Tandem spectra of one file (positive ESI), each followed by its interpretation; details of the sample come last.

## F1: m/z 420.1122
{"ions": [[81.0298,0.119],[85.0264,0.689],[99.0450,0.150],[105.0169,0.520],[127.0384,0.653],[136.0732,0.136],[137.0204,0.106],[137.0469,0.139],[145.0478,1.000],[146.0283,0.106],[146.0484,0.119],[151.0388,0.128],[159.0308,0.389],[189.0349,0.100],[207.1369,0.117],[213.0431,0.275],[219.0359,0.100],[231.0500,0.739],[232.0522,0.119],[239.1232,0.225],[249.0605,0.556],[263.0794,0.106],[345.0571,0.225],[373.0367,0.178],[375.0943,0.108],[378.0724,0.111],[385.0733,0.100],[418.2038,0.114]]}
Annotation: Tentative composition C16H22NO12+. Confidence 0.80. Retention time: 94 s.
Fragment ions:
m/z 385.0733 C16H17O11+
m/z 207.1369 C13H19O2+
m/z 151.0388 C8H7O3+
m/z 145.0478 C6H9O4+
m/z 127.0384 C6H7O3+
m/z 105.0169 C3H5O4+
m/z 85.0264 C4H5O2+

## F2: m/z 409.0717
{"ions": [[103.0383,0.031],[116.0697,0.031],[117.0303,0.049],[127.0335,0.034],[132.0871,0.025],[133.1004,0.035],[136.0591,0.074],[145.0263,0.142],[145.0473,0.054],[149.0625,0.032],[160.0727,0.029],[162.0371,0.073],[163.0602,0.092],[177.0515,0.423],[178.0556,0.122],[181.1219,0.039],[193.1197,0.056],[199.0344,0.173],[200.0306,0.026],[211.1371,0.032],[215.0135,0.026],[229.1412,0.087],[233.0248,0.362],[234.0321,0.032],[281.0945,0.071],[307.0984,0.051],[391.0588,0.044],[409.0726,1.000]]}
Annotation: Likely O-Feruloylgalactaric acid, COc1cc(C=CC(=O)OC(C(=O)O)C(O)C(O)C(O)C(=O)O)ccc1O (C16H18O11, [M+Na]+). A better scan would help confirm this. Confidence 0.80. Retention time: 88 s.
Chance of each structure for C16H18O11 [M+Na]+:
O-Feruloylgalactaric acid, COc1cc(C=CC(=O)OC(C(=O)O)C(O)C(O)C(O)C(=O)O)ccc1O 80%
something else 20%
Fragment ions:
m/z 409.0726 precursor
m/z 391.0588 C16H16NaO10+
m/z 233.0248 C6H10NaO8+
m/z 215.0135 C6H8NaO7+
m/z 199.0344 C10H8NaO3+
m/z 177.0515 C8H10NaO3+
m/z 163.0602 C6H11O5+
m/z 145.0263 C9H5O2+
m/z 133.1004 C10H13+
m/z 117.0303 C6H6NaO+
m/z 103.0383 C4H7O3+

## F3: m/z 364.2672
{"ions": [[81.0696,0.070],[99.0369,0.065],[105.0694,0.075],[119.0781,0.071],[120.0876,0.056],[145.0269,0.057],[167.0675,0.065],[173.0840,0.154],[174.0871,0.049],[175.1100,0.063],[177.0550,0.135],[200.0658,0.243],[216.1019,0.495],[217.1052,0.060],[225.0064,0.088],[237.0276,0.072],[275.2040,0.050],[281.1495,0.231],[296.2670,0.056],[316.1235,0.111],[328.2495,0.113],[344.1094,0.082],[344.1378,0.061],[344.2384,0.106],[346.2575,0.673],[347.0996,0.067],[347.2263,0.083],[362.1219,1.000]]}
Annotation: Tentative composition C18H38NO6+. A better scan would help confirm this. Much of the strong signal is not assigned to this ion. Retention time: 98 s.

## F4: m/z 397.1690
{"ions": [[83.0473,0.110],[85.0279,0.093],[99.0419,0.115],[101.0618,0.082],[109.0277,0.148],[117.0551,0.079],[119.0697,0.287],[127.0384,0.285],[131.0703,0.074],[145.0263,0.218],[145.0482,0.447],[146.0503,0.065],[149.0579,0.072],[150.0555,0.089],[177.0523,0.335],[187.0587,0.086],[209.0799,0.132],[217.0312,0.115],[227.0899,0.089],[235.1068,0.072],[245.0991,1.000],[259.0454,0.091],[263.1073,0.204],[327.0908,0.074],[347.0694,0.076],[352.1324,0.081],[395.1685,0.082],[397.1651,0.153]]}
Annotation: Tentative formulas, best first: C20H29O6S+, score 0.16. By mass alone: 119.0697 C5H11O3+, 85.0279 C4H5O2+. Retention time: 87 s.

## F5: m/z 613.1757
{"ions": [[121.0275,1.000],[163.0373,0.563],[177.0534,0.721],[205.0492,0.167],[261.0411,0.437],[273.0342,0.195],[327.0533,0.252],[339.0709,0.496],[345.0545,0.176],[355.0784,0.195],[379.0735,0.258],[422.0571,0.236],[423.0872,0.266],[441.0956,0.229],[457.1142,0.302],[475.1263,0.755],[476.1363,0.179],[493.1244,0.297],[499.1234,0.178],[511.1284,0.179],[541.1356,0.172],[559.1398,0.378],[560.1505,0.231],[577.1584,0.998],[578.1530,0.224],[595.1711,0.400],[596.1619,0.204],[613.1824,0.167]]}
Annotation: Tentatively O=C(CC(=O)c1c(O)c(C2OC(CO)C(O)C(O)C2O)c(O)c(C2OC(CO)C(O)C(O)C2O)c1O)c1ccc(O)cc1 or a related isomer (C27H32O16, [M+H]+). Confidence 0.51. Retention time: 93 s.
Chance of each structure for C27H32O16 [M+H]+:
O=C(CC(=O)c1c(O)c(C2OC(CO)C(O)C(O)C2O)c(O)c(C2OC(CO)C(O)C(O)C2O)c1O)c1ccc(O)cc1 33%
O=C1CC(O)(c2ccc(O)cc2)Oc2c1c(O)c(C1OC(CO)C(O)C(O)C1O)c(O)c2C1OC(CO)C(O)C(O)C1O 16%
Hydroxysafflor Yellow A, O=C1C(=C(O)C=Cc2ccc(O)cc2)C(O)=C(C2OC(CO)C(O)C(O)C2O)C(=O)C1(O)C1OC(CO)C(O)C(O)C1O 10%
something else 41%
Fragment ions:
m/z 559.1398 C27H27O13+
m/z 511.1284 C19H27O16+
m/z 475.1263 C16H27O16+
m/z 457.1142 C16H25O15+
m/z 441.0956 C19H21O12+
m/z 423.0872 C19H19O11+
m/z 355.0784 C19H15O7+
m/z 345.0545 C17H13O8+
m/z 339.0709 C15H15O9+
m/z 327.0533 C10H15O12+
m/z 261.0411 C6H13O11+
m/z 205.0492 C11H9O4+
m/z 177.0534 C10H9O3+
m/z 163.0373 C9H7O3+
m/z 121.0275 C7H5O2+

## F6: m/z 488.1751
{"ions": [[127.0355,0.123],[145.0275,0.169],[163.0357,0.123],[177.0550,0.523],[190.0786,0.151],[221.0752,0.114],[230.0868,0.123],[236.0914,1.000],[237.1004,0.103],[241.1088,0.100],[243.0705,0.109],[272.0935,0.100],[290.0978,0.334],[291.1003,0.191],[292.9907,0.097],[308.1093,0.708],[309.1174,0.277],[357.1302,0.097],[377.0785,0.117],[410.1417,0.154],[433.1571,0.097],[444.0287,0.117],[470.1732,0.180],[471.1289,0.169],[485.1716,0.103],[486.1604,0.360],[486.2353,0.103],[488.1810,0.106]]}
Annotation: Tentative composition C21H30NO12+. A better scan would help confirm this. Confidence 0.81. Retention time: 85 s.
Fragment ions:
m/z 410.1417 C19H24NO9+
m/z 357.1302 C20H21O6+
m/z 308.1093 C15H18NO6+
m/z 291.1003 C19H15O3+
m/z 272.0935 C8H18NO9+
m/z 243.0705 C7H15O9+
m/z 236.0914 C12H14NO4+
m/z 230.0868 C6H16NO8+
m/z 145.0275 C9H5O2+

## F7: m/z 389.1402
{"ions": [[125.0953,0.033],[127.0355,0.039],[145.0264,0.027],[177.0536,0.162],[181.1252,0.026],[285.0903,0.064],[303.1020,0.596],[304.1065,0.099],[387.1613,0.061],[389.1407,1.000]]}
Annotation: C15H26NaO10+; most likely C15H26O10 as [M+Na]+. No structure assigned. Confidence 0.78. Retention time: 102 s.
Fragment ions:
m/z 389.1407 precursor
m/z 303.1020 C11H20NaO8+
m/z 285.0903 C11H18NaO7+
m/z 177.0536 C10H9O3+
m/z 145.0264 C9H5O2+
m/z 127.0355 C4H8NaO3+
m/z 125.0953 C8H13O+

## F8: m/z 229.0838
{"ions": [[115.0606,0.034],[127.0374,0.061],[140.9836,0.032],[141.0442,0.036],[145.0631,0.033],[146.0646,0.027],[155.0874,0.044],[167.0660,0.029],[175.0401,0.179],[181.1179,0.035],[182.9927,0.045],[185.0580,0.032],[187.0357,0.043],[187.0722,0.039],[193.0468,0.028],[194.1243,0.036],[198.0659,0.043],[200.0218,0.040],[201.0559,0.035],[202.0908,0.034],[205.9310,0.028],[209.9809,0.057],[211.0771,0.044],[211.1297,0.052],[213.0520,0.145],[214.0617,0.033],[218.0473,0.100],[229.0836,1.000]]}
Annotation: Ion formula C14H13O3+; adduct and structure open. A better scan would help confirm this. Retention time: 89 s.

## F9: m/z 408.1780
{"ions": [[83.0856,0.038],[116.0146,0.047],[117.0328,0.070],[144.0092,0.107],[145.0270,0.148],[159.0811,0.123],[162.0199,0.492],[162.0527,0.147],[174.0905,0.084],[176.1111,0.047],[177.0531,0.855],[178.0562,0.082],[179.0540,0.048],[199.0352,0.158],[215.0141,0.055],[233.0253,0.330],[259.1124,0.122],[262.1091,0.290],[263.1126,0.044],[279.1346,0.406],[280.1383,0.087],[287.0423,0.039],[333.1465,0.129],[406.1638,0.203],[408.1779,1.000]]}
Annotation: Tentatively CCCC(CCO)SCC(NC(=O)CCC(N)C(=O)O)C(=O)NCC(=O)O or a related isomer (C16H29N3O7S, [M+H]+). Class: Carboxylic acids and derivatives. Confidence 0.51. Retention time: 98 s.
Chance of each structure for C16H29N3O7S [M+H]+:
CCCC(CCO)SCC(NC(=O)CCC(N)C(=O)O)C(=O)NCC(=O)O 23%
something else 77%
Fragment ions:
m/z 408.1779 precursor
m/z 333.1465 C14H25N2O5S+
m/z 279.1346 C11H23N2O4S+
m/z 262.1091 C11H20NO4S+
m/z 215.0141 C12H7O2S+
m/z 199.0352 C4H11N2O5S+
m/z 179.0540 C6H11O6+
m/z 177.0531 C10H9O3+
m/z 174.0905 C11H12NO+
m/z 162.0527 C9H8NO2+
m/z 162.0199 C5H8NO3S+
m/z 145.0270 C9H5O2+
m/z 144.0092 C5H6NO2S+
m/z 117.0328 C8H5O+
m/z 116.0146 C4H6NOS+
m/z 83.0856 C6H11+

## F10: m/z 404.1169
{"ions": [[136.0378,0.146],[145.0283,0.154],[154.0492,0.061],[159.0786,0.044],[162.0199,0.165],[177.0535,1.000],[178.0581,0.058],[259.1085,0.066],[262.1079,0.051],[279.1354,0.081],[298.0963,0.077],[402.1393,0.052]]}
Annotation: Tentatively O-Feruloylgalactaric acid, COc1cc(C=CC(=O)OC(C(=O)O)C(O)C(O)C(O)C(=O)O)ccc1O (C16H18O11, [M+NH4]+). Confidence 0.62. Retention time: 100 s.
Chance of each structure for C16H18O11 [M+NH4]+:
O-Feruloylgalactaric acid, COc1cc(C=CC(=O)OC(C(=O)O)C(O)C(O)C(O)C(=O)O)ccc1O 62%
something else 38%
Fragment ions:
m/z 177.0535 C10H9O3+
m/z 159.0786 C11H11O+
m/z 154.0492 C7H8NO3+
m/z 145.0283 C9H5O2+

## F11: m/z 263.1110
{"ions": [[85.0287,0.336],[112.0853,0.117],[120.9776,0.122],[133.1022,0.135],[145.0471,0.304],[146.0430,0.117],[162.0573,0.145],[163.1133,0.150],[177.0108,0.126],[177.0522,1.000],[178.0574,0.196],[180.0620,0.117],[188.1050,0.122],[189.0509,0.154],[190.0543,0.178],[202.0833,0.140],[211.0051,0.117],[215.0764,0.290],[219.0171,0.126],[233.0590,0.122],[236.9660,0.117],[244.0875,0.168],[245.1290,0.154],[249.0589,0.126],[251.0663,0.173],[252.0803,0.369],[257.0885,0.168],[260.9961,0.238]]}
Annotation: Tentative composition C11H19O7+. A better scan would help confirm this. Much of the strong signal is not assigned to this ion. Retention time: 102 s.

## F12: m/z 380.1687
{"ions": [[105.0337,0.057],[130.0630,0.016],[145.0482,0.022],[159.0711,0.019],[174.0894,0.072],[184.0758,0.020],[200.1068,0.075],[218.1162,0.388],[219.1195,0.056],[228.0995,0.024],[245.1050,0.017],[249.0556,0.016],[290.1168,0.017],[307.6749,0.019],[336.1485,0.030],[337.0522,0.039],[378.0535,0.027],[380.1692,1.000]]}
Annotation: C19H26NO7+; most likely C19H25NO7 as [M+H]+. No structure assigned. A better scan would help confirm this. Confidence 0.70. Retention time: 96 s.
Chance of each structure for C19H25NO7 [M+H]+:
Bruceolline M, CC(C)(O)C(=O)Cc1cn(C2OC(CO)C(O)C(O)C2O)c2ccccc12 13%
something else 87%
Fragment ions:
m/z 380.1692 precursor
m/z 290.1168 C19H16NO2+
m/z 228.0995 C14H14NO2+
m/z 218.1162 C13H16NO2+
m/z 200.1068 C13H14NO+
m/z 184.0758 C12H10NO+
m/z 174.0894 C11H12NO+
m/z 145.0482 C6H9O4+
m/z 130.0630 C9H8N+
m/z 105.0337 C7H5O+

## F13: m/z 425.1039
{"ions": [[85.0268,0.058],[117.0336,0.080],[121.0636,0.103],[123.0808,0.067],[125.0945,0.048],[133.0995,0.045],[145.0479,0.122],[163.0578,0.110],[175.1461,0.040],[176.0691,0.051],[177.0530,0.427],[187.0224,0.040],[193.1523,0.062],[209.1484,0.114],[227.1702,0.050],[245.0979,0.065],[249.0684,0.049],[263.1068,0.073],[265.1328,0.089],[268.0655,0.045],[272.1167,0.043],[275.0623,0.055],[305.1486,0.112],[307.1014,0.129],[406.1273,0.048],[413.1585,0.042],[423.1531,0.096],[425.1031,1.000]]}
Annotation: C17H22NaO11+; most likely C17H22O11 as [M+Na]+. No structure assigned. This ion alone may not settle the call. Confidence 0.77. Retention time: 88 s.
Fragment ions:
m/z 425.1031 precursor
m/z 307.1014 C12H19O9+
m/z 187.0224 C7H7O6+
m/z 177.0530 C10H9O3+
m/z 175.1461 C13H19+
m/z 163.0578 C6H11O5+
m/z 145.0479 C6H9O4+
m/z 133.0995 C10H13+
m/z 125.0945 C8H13O+
m/z 123.0808 C8H11O+
m/z 121.0636 C8H9O+
m/z 117.0336 C8H5O+
m/z 85.0268 C4H5O2+

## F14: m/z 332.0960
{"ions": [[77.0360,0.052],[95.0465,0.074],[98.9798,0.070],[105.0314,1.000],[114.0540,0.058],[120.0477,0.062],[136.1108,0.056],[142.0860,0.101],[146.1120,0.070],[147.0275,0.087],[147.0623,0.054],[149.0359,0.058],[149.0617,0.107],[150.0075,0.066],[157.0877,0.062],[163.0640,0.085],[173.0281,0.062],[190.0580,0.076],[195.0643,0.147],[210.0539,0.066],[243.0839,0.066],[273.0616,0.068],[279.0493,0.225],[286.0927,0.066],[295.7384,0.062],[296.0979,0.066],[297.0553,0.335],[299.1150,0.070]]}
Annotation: C13H18NO9+; most likely C13H14O9 as [M+NH4]+. No structure assigned. A better scan would help confirm this. Confidence 0.93. Retention time: 96 s.
Chance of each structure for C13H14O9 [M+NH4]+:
2-benzoyloxy-3,4,5-trihydroxyhexanedioic acid, O=C(OC(C(=O)O)C(O)C(O)C(O)C(=O)O)c1ccccc1 45%
O=C(OC(C(O)C(=O)O)C(O)C(O)C(=O)O)c1ccccc1 (in silico) 4%
something else 51%
Fragment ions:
m/z 279.0493 C13H11O7+
m/z 243.0839 C11H15O6+
m/z 195.0643 C10H11O4+
m/z 173.0281 C3H9O8+
m/z 147.0275 C5H7O5+
m/z 105.0314 C7H5O+

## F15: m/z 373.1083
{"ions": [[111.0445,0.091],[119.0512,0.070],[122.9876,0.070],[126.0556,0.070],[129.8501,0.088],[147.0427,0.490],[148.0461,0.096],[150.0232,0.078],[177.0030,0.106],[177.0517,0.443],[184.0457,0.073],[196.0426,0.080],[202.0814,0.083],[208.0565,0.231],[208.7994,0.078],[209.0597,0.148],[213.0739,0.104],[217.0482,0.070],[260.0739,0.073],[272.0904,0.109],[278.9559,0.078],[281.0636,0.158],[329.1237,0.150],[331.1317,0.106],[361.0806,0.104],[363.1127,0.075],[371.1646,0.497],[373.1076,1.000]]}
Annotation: Tentative composition C14H22NaO10+. A better scan would help confirm this. Retention time: 86 s.

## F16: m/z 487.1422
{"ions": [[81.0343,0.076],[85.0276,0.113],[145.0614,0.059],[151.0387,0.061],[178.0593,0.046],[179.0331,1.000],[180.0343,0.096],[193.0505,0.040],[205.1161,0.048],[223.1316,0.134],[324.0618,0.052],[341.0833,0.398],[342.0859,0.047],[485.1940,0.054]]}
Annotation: Tentative composition C21H27O13+. A better scan would help confirm this. Confidence 0.62. Retention time: 97 s.
Fragment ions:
m/z 341.0833 C15H17O9+
m/z 223.1316 C13H19O3+
m/z 179.0331 C9H7O4+
m/z 151.0387 C8H7O3+
m/z 85.0276 C4H5O2+

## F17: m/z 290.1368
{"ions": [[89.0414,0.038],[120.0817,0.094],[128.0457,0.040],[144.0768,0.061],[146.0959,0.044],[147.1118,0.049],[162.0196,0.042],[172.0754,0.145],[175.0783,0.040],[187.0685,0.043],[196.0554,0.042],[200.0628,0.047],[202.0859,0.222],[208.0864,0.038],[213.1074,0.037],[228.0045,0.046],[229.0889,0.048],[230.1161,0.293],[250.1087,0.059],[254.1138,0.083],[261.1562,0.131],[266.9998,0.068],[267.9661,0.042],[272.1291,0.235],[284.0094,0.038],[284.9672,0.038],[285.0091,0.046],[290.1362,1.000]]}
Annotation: Tentative composition C16H20NO4+. Retention time: 97 s.

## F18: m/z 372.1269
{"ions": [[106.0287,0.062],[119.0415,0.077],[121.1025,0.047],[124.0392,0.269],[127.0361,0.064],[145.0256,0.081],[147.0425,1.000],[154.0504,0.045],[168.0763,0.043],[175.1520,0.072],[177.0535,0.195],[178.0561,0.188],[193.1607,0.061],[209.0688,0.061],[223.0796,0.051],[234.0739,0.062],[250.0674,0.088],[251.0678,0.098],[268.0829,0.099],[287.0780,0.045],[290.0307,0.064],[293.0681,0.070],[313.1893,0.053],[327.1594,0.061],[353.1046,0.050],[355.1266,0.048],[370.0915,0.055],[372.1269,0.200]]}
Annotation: C16H22NO9+; most likely C16H21NO9 as [M+H]+. No structure assigned. A better scan would help confirm this. Confidence 0.91. Retention time: 98 s.
Chance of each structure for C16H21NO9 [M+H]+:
CC(C)(OC1OC(COC(=O)c2cccnc2)C(O)C(O)C1O)C(=O)O (in silico) 12%
something else 88%
Fragment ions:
m/z 372.1269 precursor
m/z 250.0674 C12H12NO5+
m/z 234.0739 C12H12NO4+
m/z 223.0796 C8H15O7+
m/z 177.0535 C10H9O3+
m/z 147.0425 C9H7O2+
m/z 124.0392 C6H6NO2+
m/z 106.0287 C6H4NO+

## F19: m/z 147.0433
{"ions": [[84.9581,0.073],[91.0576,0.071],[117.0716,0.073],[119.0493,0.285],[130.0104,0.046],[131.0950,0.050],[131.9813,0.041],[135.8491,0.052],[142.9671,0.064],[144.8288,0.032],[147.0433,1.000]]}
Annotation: Tentative composition C9H7O2+. Retention time: 86 s.

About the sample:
Species: Citrus sinensis
Acquired on: maXis 4G
Preparation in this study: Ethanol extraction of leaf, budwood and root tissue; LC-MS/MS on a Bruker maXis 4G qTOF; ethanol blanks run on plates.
Sample: health: Sick; extract: ethanol; material: Roots; genotype: rootstock Sour Orange; setting: orchard grove; strain: Parson Brown scion; disease rating: 3.5
Dataset: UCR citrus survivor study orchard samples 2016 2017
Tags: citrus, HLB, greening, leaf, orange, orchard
